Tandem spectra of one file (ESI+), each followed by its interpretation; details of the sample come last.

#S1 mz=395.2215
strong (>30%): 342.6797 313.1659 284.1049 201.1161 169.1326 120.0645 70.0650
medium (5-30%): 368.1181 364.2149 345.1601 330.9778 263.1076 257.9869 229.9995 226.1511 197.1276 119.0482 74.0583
By mass alone: 120.0645 C4H10NO3+, 70.0650 C4H8N+. Often a marker: 70.0650 (proline immonium); isomers are possible.

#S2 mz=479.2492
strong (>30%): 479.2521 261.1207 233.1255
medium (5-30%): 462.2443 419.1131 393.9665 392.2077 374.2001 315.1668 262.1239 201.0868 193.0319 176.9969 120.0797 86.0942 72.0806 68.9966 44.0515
By mass alone: 72.0806 C4H10N+.

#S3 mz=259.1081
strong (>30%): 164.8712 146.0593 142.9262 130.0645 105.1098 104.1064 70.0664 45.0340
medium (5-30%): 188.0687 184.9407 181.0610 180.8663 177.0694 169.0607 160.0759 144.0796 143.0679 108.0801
Tentative composition C14H15N2O3+.

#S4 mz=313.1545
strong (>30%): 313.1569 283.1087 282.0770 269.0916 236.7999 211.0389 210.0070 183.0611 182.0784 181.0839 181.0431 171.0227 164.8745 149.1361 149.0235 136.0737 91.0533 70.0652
By mass alone: 70.0652 C4H8N+. Often a marker: 70.0652 (proline immonium); isomers are possible.

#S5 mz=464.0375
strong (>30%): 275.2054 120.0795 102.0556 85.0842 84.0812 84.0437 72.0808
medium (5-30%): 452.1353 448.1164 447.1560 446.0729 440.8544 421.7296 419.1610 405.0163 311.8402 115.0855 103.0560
By mass alone: 115.0855 C5H11N2O+, 102.0556 C4H8NO2+, 84.0812 C5H10N+, 84.0437 C4H6NO+, 72.0808 C4H10N+. Often a marker: 84.0812 (lysine or pipecolate immonium), 84.0437 (glutamate or glutamine fragment); isomers are possible.

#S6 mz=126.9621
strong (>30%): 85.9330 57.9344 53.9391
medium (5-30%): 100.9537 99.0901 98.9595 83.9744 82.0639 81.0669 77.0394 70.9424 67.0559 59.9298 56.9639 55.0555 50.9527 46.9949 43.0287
Likely inorganic or metal-containing ion. A better scan would help confirm this. (p = 0.77).

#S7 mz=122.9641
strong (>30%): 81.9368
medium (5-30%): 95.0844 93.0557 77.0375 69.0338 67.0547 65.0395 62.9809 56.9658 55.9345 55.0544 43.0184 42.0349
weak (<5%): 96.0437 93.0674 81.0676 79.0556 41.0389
Likely iron adduct ion: FeC3H3N2+. (p = 0.94).

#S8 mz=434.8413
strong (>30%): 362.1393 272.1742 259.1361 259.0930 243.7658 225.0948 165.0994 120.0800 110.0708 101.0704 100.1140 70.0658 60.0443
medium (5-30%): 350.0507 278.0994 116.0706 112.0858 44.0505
By mass alone: 116.0706 C5H10NO2+, 101.0704 C4H9N2O+, 70.0658 C4H8N+, 60.0443 C2H6NO+, 44.0505 C2H6N+. Often a marker: 70.0658 (proline immonium); isomers are possible.

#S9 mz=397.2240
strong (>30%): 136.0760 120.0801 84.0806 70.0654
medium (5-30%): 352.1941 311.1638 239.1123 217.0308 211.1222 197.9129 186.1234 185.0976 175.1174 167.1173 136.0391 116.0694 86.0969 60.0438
By mass alone: 120.0801 C8H10N+, 116.0694 C5H10NO2+, 86.0969 C5H12N+, 84.0806 C5H10N+, 70.0654 C4H8N+, 60.0438 C2H6NO+. Often a marker: 120.0801 (phenylalanine immonium), 86.0969 (leucine or isoleucine immonium), 84.0806 (lysine or pipecolate immonium); isomers are possible. Tentative formulas, best first: C22H29N4O3+ (85% of fragment height).

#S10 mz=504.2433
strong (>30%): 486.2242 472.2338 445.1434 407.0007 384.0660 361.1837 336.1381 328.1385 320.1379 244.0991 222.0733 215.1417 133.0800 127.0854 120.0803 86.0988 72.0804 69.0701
By mass alone: 120.0803 C8H10N+, 72.0804 C4H10N+, 69.0701 C5H9+. Often a marker: 120.0803 (phenylalanine immonium); isomers are possible.

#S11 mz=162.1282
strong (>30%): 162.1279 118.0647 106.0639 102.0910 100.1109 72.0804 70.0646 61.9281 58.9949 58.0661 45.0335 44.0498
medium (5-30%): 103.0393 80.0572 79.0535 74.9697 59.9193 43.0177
Tentative composition C11H16N+. Some main peaks are unassigned, so the spectrum may be mixed.

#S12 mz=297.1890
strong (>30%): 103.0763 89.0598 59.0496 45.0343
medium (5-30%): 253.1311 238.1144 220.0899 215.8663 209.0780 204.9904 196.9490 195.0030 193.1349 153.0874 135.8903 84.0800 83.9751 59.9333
Mass differences fit C3H9N to 238.1144. By mass alone: 103.0763 C5H11O2+, 89.0598 C4H9O2+, 84.0800 C5H10N+, 59.0496 C3H7O+, 45.0343 C2H5O+. Often a marker: 89.0598 (polyethylene glycol unit); isomers are possible.

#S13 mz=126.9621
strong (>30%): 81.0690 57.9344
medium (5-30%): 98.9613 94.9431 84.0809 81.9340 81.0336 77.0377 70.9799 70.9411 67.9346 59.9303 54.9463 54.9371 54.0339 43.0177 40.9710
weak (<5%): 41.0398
Likely inorganic or metal-containing ion. A better scan would help confirm this. (p = 0.77).

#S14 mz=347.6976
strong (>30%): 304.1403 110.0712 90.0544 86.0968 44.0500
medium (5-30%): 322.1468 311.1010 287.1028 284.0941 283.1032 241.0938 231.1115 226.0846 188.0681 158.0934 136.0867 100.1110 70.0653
By mass alone: 100.1110 C6H14N+, 90.0544 C3H8NO2+, 86.0968 C5H12N+, 70.0653 C4H8N+, 44.0500 C2H6N+. Often a marker: 86.0968 (leucine or isoleucine immonium), 70.0653 (proline immonium); isomers are possible.

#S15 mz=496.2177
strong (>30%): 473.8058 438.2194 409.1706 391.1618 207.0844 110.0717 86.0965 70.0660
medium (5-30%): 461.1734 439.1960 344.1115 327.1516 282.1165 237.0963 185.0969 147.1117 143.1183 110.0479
By mass alone: 147.1117 C6H15N2O2+, 143.1183 C7H15N2O+, 86.0965 C5H12N+, 70.0660 C4H8N+. Often a marker: 86.0965 (leucine or isoleucine immonium), 70.0660 (proline immonium); isomers are possible.

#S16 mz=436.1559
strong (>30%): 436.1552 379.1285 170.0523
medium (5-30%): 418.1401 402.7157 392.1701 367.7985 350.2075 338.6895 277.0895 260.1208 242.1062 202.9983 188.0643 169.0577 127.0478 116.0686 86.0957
By mass alone: 86.0957 C5H12N+. Often a marker: 86.0957 (leucine or isoleucine immonium); isomers are possible.

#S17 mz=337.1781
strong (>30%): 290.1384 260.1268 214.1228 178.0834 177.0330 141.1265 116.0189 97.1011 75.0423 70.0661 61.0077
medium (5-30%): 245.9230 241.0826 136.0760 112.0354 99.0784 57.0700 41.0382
By mass alone: 136.0760 C8H10NO+, 97.1011 C7H13+, 70.0661 C4H8N+, 57.0700 C4H9+, 41.0382 C3H5+. Often a marker: 136.0760 (tyrosine immonium), 70.0661 (proline immonium); isomers are possible.

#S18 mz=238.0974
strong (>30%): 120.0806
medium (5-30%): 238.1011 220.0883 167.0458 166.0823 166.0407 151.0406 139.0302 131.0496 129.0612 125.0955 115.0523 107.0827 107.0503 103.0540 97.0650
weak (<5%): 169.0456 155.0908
Tentative formulas, best first: C14H12N3O+ (54% of fragment height). The first would be C14H11N3O as [M+H]+. Under C14H12N3O+: assigned ions: 220.0883 C14H10N3+, 131.0496 C9H7O+, 103.0540 C8H7+.

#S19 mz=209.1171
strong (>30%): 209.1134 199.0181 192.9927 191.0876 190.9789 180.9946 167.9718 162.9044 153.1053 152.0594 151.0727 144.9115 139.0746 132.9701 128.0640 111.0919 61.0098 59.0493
By mass alone: 59.0493 C3H7O+.

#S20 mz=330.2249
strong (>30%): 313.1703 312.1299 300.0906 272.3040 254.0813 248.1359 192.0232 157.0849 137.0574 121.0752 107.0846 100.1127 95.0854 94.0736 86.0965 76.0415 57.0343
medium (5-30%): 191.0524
By mass alone: 100.1127 C6H14N+, 95.0854 C7H11+, 86.0965 C5H12N+, 57.0343 C3H5O+. Often a marker: 86.0965 (leucine or isoleucine immonium); isomers are possible.

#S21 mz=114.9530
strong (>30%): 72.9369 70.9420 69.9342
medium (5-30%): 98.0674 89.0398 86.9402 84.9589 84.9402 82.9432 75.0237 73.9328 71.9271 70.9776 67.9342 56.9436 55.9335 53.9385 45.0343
Likely inorganic or metal-containing ion. (p = 0.80).

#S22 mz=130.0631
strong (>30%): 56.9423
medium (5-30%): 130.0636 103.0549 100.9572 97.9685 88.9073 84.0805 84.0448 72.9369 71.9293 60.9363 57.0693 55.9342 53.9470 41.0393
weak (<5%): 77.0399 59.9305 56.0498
By mass alone: 84.0448 C4H6NO+, 57.0693 C4H9+, 41.0393 C3H5+.

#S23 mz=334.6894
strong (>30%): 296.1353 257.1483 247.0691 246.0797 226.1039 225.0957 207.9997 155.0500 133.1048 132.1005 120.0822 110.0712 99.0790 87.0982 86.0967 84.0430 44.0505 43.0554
By mass alone: 86.0967 C5H12N+, 44.0505 C2H6N+. Often a marker: 86.0967 (leucine or isoleucine immonium); isomers are possible.

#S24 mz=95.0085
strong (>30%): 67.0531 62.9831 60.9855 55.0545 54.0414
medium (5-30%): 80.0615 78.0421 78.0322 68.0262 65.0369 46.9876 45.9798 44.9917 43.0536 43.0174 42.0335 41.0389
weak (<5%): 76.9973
Mass differences fit CH4O to 62.9831. By mass alone: 43.0174 C2H3O+.

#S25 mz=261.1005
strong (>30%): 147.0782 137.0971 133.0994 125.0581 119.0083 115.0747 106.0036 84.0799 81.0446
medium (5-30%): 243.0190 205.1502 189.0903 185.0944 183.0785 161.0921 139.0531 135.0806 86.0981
By mass alone: 137.0971 C9H13O+, 84.0799 C5H10N+, 81.0446 C4H5N2+. Often a marker: 84.0799 (lysine or pipecolate immonium); isomers are possible.

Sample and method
Organism or sample type: Homo sapiens
Mass spectrometer: 6545 Q-TOF LC/MS
Study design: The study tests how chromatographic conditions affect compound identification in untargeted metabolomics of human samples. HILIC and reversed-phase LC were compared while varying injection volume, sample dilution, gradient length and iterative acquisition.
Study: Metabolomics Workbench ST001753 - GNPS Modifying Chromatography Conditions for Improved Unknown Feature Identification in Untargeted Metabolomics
